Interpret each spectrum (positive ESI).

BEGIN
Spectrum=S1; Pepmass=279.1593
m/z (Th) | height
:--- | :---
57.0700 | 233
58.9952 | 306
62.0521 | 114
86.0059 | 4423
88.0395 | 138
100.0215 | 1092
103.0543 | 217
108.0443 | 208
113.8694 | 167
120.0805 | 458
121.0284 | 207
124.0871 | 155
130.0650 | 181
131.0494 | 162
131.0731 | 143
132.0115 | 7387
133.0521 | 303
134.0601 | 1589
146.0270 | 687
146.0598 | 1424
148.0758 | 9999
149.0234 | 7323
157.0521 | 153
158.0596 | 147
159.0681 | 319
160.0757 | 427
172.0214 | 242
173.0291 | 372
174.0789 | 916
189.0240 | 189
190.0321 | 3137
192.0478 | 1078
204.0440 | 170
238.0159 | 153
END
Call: Composition C16H23O4+; not identified further. A better scan would help confirm this. Much of the strong signal is not assigned to this ion. It comes off at 182 s.

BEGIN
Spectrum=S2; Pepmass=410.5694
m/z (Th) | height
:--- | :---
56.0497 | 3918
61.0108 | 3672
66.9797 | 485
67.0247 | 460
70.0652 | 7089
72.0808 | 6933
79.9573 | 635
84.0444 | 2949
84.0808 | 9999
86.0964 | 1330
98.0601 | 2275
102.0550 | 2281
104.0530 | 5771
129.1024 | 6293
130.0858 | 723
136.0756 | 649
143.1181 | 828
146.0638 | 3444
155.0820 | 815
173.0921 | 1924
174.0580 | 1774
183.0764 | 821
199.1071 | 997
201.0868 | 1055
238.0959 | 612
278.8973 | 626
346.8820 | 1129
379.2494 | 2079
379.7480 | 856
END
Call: Low-mass fragments fit 173.0921 C7H13N2O3+, 155.0820 C7H11N2O2+, 143.1181 C7H15N2O+, 136.0756 C8H10NO+, 130.0858 C6H12NO2+, 129.1024 C6H13N2O+, 102.0550 C4H8NO2+, 98.0601 C5H8NO+, 86.0964 C5H12N+, 84.0808 C5H10N+, 84.0444 C4H6NO+, 72.0808 C4H10N+, 70.0652 C4H8N+, 56.0497 C3H6N+. It comes off at 186 s.

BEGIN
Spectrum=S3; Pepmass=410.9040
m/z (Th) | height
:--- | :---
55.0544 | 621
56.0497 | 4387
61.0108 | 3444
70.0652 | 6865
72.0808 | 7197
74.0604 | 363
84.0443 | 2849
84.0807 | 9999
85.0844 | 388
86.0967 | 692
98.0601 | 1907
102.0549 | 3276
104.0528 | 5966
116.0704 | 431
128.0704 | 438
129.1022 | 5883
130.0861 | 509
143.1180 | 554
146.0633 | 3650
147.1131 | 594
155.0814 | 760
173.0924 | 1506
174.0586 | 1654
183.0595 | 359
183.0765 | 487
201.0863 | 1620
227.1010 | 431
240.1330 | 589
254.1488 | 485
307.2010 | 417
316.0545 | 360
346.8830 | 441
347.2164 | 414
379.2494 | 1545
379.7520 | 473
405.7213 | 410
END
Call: Low-mass fragments fit 173.0924 C7H13N2O3+, 155.0814 C7H11N2O2+, 147.1131 C6H15N2O2+, 143.1180 C7H15N2O+, 130.0861 C6H12NO2+, 129.1022 C6H13N2O+, 102.0549 C4H8NO2+, 98.0601 C5H8NO+, 86.0967 C5H12N+, 84.0807 C5H10N+, 84.0443 C4H6NO+, 72.0808 C4H10N+, 70.0652 C4H8N+, 56.0497 C3H6N+, 55.0544 C4H7+. It comes off at 187 s.

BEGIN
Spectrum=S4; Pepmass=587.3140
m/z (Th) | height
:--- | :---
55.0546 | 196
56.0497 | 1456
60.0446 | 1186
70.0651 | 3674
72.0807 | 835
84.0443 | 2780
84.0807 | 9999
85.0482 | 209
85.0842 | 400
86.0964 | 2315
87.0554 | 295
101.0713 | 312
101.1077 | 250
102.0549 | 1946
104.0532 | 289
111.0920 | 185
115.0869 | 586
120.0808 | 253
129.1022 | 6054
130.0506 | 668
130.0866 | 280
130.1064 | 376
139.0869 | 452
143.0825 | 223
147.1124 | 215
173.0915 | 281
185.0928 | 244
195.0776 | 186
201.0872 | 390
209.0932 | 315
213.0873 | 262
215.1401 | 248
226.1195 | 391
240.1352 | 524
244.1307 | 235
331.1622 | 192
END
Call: Low-mass fragments fit 129.1022 C6H13N2O+, 115.0869 C5H11N2O+, 102.0549 C4H8NO2+, 86.0964 C5H12N+, 84.0807 C5H10N+, 84.0443 C4H6NO+, 72.0807 C4H10N+, 70.0651 C4H8N+, 60.0446 C2H6NO+, 56.0497 C3H6N+. It comes off at 215 s.

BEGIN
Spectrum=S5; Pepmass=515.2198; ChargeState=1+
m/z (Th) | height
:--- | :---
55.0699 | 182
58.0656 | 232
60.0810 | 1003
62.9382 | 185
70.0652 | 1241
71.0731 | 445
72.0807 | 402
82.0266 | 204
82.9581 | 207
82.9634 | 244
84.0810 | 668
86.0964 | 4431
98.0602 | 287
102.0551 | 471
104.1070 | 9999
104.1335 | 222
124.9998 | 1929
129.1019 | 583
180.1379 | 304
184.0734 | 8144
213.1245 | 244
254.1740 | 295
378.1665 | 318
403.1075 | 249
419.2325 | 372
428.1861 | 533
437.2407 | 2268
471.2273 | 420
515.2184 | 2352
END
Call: Low-mass fragments fit 129.1019 C6H13N2O+, 104.1070 C5H14NO+, 86.0964 C5H12N+, 84.0810 C5H10N+, 70.0652 C4H8N+, 60.0810 C3H10N+. It comes off at 222 s.

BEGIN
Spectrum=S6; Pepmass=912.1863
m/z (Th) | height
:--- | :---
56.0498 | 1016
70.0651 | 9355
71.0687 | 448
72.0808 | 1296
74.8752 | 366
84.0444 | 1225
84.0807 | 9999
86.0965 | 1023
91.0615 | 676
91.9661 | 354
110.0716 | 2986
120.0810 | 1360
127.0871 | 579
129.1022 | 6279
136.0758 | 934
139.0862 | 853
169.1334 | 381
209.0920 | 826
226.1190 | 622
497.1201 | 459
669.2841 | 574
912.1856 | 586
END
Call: Low-mass fragments fit 139.0862 C7H11N2O+, 136.0758 C8H10NO+, 129.1022 C6H13N2O+, 127.0871 C6H11N2O+, 120.0810 C8H10N+, 110.0716 C5H8N3+, 86.0965 C5H12N+, 84.0807 C5H10N+, 84.0444 C4H6NO+, 72.0808 C4H10N+, 70.0651 C4H8N+, 56.0498 C3H6N+. It comes off at 234 s.

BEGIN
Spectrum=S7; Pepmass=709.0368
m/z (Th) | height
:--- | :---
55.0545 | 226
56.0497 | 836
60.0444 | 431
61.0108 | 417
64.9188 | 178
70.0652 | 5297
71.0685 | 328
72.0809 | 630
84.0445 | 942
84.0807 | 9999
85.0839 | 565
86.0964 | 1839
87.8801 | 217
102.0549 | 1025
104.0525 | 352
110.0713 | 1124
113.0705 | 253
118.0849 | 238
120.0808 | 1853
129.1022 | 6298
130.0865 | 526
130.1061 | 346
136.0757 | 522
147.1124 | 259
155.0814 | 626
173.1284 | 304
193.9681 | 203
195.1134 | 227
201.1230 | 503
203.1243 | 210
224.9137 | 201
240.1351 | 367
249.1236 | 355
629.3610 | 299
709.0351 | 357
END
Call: Low-mass fragments fit 155.0814 C7H11N2O2+, 136.0757 C8H10NO+, 130.0865 C6H12NO2+, 129.1022 C6H13N2O+, 120.0808 C8H10N+, 110.0713 C5H8N3+, 102.0549 C4H8NO2+, 86.0964 C5H12N+, 84.0807 C5H10N+, 84.0445 C4H6NO+, 72.0809 C4H10N+, 70.0652 C4H8N+, 56.0497 C3H6N+. It comes off at 239 s.

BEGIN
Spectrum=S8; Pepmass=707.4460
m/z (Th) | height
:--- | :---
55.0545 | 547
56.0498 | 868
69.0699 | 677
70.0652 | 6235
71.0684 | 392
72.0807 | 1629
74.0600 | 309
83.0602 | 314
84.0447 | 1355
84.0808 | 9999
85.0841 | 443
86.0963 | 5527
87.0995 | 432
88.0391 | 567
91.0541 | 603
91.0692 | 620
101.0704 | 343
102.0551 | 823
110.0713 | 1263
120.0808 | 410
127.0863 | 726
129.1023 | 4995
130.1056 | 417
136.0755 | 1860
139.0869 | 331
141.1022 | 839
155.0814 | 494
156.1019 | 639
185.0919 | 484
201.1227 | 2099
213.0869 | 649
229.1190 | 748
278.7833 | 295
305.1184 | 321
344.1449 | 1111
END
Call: Low-mass fragments fit 156.1019 C8H14NO2+, 141.1022 C7H13N2O+, 136.0755 C8H10NO+, 129.1023 C6H13N2O+, 127.0863 C6H11N2O+, 110.0713 C5H8N3+, 102.0551 C4H8NO2+, 91.0541 C7H7+, 88.0391 C3H6NO2+, 86.0963 C5H12N+, 84.0808 C5H10N+, 84.0447 C4H6NO+, 72.0807 C4H10N+, 70.0652 C4H8N+, 69.0699 C5H9+, 56.0498 C3H6N+, 55.0545 C4H7+. It comes off at 240 s.

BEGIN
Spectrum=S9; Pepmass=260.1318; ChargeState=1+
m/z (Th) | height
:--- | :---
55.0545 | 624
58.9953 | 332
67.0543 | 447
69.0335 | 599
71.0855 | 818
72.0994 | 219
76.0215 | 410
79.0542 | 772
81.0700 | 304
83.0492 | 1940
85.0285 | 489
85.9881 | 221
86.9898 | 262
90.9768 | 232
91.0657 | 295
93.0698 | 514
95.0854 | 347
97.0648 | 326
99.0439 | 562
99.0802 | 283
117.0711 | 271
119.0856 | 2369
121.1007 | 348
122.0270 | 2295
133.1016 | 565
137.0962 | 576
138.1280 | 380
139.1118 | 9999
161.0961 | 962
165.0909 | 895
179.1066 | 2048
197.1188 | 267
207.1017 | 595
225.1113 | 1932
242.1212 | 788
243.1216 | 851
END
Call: Likely formula C12H21NO3S ([M+H]+, ion C12H22NO3S+). Likely class: Carboxylic acids and derivatives. Estimated probability 0.71. It comes off at 245 s.
Peak formulas, by exact mass: 55.0545: C4H7+; 67.0543: C5H7+; 69.0335: C4H5O+; 71.0855: C5H11+; 76.0215: C2H6NS+; 79.0542: C6H7+; 83.0492: C5H7O+; 85.0285: C4H5O2+; 93.0698: C7H9+; 99.0439: C5H7O2+; 119.0856: C9H11+; 122.0270: C3H8NO2S+; 133.1016: C10H13+; 137.0962: C9H13O+; 139.1118: C9H15O+; 161.0961: C11H13O+ (CH9NO2S lost); 165.0909: C10H13O2+ (C2H9NOS lost); 179.1066: C11H15O2+ (CH7NOS lost); 242.1212: C12H20NO2S+ (H2O lost)

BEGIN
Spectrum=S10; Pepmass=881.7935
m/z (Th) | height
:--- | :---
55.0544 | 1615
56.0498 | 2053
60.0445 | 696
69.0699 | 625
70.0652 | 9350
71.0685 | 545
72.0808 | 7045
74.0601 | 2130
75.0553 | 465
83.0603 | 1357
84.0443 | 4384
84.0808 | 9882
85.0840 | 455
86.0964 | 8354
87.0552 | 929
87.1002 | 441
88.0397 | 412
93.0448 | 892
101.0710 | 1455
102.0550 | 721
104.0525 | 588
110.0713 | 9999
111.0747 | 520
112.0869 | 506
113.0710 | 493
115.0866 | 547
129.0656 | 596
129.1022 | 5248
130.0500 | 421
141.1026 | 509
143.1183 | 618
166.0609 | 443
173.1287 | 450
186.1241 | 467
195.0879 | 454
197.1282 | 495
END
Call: Low-mass fragments fit 143.1183 C7H15N2O+, 141.1026 C7H13N2O+, 129.1022 C6H13N2O+, 129.0656 C5H9N2O2+, 115.0866 C5H11N2O+, 112.0869 C5H10N3+, 110.0713 C5H8N3+, 102.0550 C4H8NO2+, 101.0710 C4H9N2O+, 93.0448 C5H5N2+, 87.0552 C3H7N2O+, 86.0964 C5H12N+, 84.0808 C5H10N+, 84.0443 C4H6NO+, 83.0603 C4H7N2+, 74.0601 C3H8NO+, 72.0808 C4H10N+, 70.0652 C4H8N+, 69.0699 C5H9+, 60.0445 C2H6NO+, 56.0498 C3H6N+, 55.0544 C4H7+. It comes off at 252 s.

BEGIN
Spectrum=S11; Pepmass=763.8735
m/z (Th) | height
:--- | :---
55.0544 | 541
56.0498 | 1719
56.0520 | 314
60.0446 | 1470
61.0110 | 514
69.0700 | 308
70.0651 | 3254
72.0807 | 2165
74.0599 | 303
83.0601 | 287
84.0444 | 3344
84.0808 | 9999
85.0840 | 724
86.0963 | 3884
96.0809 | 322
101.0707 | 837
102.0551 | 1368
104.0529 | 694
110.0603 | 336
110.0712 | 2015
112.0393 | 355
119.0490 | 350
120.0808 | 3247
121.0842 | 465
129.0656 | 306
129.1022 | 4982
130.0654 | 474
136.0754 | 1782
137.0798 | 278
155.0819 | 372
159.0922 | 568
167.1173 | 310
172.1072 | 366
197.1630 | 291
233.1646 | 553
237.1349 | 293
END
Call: Low-mass fragments fit 159.0922 C10H11N2+, 136.0754 C8H10NO+, 129.1022 C6H13N2O+, 120.0808 C8H10N+, 110.0712 C5H8N3+, 102.0551 C4H8NO2+, 101.0707 C4H9N2O+, 86.0963 C5H12N+, 84.0808 C5H10N+, 84.0444 C4H6NO+, 72.0807 C4H10N+, 70.0651 C4H8N+, 60.0446 C2H6NO+, 56.0498 C3H6N+, 55.0544 C4H7+. It comes off at 264 s.

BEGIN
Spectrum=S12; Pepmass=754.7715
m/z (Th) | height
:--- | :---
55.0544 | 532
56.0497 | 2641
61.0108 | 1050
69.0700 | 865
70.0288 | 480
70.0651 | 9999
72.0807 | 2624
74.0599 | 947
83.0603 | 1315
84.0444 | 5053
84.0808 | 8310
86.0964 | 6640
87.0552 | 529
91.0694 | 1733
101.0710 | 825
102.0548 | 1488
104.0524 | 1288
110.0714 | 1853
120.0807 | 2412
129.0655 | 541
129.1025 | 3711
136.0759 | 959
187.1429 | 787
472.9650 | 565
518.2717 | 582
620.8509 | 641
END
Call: Low-mass fragments fit 136.0759 C8H10NO+, 129.1025 C6H13N2O+, 129.0655 C5H9N2O2+, 120.0807 C8H10N+, 110.0714 C5H8N3+, 102.0548 C4H8NO2+, 101.0710 C4H9N2O+, 87.0552 C3H7N2O+, 86.0964 C5H12N+, 84.0808 C5H10N+, 84.0444 C4H6NO+, 83.0603 C4H7N2+, 74.0599 C3H8NO+, 72.0807 C4H10N+, 70.0651 C4H8N+, 69.0700 C5H9+, 56.0497 C3H6N+, 55.0544 C4H7+. It comes off at 269 s.

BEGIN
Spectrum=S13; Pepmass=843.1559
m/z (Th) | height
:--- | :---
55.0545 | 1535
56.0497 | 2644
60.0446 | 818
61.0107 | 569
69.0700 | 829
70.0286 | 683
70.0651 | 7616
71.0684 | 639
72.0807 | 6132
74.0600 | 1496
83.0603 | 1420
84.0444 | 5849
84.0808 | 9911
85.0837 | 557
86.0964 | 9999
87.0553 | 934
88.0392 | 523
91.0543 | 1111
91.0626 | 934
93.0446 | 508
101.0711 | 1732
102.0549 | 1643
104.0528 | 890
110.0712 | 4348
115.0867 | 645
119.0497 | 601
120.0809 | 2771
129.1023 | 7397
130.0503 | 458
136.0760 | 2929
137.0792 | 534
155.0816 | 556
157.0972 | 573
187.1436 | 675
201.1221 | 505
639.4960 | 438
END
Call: Low-mass fragments fit 157.0972 C7H13N2O2+, 155.0816 C7H11N2O2+, 136.0760 C8H10NO+, 129.1023 C6H13N2O+, 120.0809 C8H10N+, 115.0867 C5H11N2O+, 110.0712 C5H8N3+, 102.0549 C4H8NO2+, 101.0711 C4H9N2O+, 93.0446 C5H5N2+, 91.0543 C7H7+, 88.0392 C3H6NO2+, 87.0553 C3H7N2O+, 86.0964 C5H12N+, 84.0808 C5H10N+, 84.0444 C4H6NO+, 83.0603 C4H7N2+, 74.0600 C3H8NO+, 72.0807 C4H10N+, 70.0651 C4H8N+, 70.0286 C3H4NO+, 69.0700 C5H9+, 60.0446 C2H6NO+, 56.0497 C3H6N+, 55.0545 C4H7+. It comes off at 270 s.

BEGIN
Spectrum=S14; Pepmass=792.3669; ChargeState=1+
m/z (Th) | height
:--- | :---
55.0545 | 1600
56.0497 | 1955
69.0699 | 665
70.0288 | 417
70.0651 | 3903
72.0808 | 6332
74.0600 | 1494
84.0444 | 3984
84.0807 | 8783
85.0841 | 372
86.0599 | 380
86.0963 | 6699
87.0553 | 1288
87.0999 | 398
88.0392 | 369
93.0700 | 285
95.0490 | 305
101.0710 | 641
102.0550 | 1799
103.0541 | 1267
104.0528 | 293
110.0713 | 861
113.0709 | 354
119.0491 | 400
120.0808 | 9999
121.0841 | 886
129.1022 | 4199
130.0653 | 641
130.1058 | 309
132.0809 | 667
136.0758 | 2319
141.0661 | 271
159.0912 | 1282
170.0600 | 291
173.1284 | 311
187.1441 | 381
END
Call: Low-mass fragments fit 159.0912 C10H11N2+, 136.0758 C8H10NO+, 132.0809 C9H10N+, 130.0653 C9H8N+, 129.1022 C6H13N2O+, 120.0808 C8H10N+, 110.0713 C5H8N3+, 103.0541 C8H7+, 102.0550 C4H8NO2+, 101.0710 C4H9N2O+, 87.0553 C3H7N2O+, 86.0963 C5H12N+, 84.0807 C5H10N+, 84.0444 C4H6NO+, 74.0600 C3H8NO+, 72.0808 C4H10N+, 70.0651 C4H8N+, 69.0699 C5H9+, 56.0497 C3H6N+, 55.0545 C4H7+. It comes off at 277 s.

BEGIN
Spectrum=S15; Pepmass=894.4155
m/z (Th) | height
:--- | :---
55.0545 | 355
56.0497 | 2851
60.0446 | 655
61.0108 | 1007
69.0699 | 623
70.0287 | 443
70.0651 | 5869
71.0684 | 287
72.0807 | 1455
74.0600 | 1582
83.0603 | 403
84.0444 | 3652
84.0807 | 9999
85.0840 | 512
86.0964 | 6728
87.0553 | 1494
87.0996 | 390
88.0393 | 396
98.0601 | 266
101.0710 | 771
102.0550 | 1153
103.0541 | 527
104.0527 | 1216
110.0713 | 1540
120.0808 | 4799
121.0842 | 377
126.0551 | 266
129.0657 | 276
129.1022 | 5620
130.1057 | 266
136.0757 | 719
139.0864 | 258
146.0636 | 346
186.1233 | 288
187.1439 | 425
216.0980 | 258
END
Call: Low-mass fragments fit 136.0757 C8H10NO+, 129.1022 C6H13N2O+, 120.0808 C8H10N+, 110.0713 C5H8N3+, 103.0541 C8H7+, 102.0550 C4H8NO2+, 101.0710 C4H9N2O+, 87.0553 C3H7N2O+, 86.0964 C5H12N+, 84.0807 C5H10N+, 84.0444 C4H6NO+, 74.0600 C3H8NO+, 72.0807 C4H10N+, 70.0651 C4H8N+, 69.0699 C5H9+, 60.0446 C2H6NO+, 56.0497 C3H6N+. It comes off at 278 s.

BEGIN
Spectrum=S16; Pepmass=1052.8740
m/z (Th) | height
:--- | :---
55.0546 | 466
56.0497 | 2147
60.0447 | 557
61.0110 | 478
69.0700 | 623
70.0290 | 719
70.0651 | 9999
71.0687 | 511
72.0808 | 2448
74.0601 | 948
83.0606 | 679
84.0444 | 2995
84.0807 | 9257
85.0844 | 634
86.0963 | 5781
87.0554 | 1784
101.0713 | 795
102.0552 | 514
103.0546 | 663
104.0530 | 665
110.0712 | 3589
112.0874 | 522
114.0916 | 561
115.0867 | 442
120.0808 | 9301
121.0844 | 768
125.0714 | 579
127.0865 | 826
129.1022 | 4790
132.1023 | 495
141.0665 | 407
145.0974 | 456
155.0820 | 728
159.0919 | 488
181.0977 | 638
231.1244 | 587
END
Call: Low-mass fragments fit 155.0820 C7H11N2O2+, 129.1022 C6H13N2O+, 127.0865 C6H11N2O+, 125.0714 C6H9N2O+, 120.0808 C8H10N+, 114.0916 C6H12NO+, 112.0874 C5H10N3+, 110.0712 C5H8N3+, 103.0546 C8H7+, 102.0552 C4H8NO2+, 101.0713 C4H9N2O+, 87.0554 C3H7N2O+, 86.0963 C5H12N+, 84.0807 C5H10N+, 84.0444 C4H6NO+, 83.0606 C4H7N2+, 74.0601 C3H8NO+, 72.0808 C4H10N+, 70.0651 C4H8N+, 70.0290 C3H4NO+, 69.0700 C5H9+, 60.0447 C2H6NO+, 56.0497 C3H6N+. It comes off at 278 s.

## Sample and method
Source: Mus musculus
Acquired on: Q Exactive
Sample metadata: material: ileum; extract: 70% methanol
Project: BAAT knockout mouse metabolome
Keywords: Mouse, bile acid, BAAT
Repository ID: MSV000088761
